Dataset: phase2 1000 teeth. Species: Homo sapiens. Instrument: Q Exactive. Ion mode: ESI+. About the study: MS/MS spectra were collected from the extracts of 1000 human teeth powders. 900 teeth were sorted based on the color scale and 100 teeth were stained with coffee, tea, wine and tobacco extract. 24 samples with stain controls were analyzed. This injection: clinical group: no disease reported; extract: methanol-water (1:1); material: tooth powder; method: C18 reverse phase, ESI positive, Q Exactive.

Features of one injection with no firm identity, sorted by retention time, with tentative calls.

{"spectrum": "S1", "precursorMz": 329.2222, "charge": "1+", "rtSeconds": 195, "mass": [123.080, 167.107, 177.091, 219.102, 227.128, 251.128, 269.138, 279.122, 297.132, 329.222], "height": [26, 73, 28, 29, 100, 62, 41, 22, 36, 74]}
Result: Small ions: 123.080 C8H11O+. No formula scored well. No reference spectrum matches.

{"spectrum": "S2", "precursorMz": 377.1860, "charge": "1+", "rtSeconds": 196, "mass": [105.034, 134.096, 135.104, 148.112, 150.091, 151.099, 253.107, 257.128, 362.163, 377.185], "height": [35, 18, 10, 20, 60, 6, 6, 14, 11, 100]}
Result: Ion formula probably C23H25N2O3+.

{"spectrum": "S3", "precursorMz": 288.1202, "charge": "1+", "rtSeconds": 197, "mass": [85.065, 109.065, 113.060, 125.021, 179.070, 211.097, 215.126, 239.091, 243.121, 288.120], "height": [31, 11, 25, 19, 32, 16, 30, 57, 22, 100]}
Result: Ion formula probably C14H19NNaO4+.
